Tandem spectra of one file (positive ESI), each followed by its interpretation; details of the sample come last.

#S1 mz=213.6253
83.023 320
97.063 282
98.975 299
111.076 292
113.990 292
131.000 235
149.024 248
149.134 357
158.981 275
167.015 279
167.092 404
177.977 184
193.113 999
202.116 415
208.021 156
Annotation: No formula scored well. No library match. RT = 6.8 min

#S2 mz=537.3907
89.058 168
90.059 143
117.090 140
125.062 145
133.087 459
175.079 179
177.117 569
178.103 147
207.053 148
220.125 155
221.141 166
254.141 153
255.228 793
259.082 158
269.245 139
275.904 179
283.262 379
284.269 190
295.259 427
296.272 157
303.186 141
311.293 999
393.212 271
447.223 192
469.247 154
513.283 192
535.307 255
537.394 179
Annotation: By mass alone: 125.062 C7H9O2+, 89.058 C4H9O2+. No formula scored well. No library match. RT = 7.0 min

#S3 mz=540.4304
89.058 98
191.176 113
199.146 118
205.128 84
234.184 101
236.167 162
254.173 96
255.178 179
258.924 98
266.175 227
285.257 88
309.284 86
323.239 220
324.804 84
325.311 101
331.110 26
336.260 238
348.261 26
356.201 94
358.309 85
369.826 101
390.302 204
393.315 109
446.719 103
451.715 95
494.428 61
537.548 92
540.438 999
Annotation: Losses from the precursor: CH2O2 to 494.428. By mass alone: 89.058 C4H9O2+. No formula scored well. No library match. RT = 8.1 min

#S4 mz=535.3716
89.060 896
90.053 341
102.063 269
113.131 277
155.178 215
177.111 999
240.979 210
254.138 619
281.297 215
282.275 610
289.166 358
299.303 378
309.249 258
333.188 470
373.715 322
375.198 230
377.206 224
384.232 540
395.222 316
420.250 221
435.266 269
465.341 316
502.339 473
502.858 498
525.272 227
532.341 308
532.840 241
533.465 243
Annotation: By mass alone: 155.178 C11H23+, 113.131 C8H17+, 89.060 C4H9O2+. No formula scored well. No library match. RT = 8.8 min

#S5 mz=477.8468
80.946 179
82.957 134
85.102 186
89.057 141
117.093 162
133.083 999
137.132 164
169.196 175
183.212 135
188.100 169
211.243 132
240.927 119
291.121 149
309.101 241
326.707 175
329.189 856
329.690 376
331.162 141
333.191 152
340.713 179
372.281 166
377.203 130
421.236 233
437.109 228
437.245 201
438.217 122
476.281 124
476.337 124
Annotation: By mass alone: 169.196 C12H25+, 85.102 C6H13+. No formula scored well. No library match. RT = 8.8 min

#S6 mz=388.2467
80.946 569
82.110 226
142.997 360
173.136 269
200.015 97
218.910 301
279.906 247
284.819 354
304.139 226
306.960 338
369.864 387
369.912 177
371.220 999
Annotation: Losses from the precursor: NH3 to 371.220. By mass alone: 142.997 C5H3O5+. No formula scored well. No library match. RT = 9.4 min

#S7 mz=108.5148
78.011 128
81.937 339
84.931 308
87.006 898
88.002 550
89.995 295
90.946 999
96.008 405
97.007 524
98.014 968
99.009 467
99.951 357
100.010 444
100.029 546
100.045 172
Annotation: No formula scored well. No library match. RT = 10.0 min

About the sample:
Organism: Homo sapiens
MS platform: maXis
Study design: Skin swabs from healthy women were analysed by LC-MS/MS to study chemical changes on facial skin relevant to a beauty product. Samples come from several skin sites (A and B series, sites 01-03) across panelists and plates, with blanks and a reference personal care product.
Extract: ethanol-water 1:1
Method: C18 reverse phase, ESI positive, maXis
Clinical group: healthy
Material: facial skin swab
Data set: Shiseido skin samples
Tags: skin, beauty products
MassIVE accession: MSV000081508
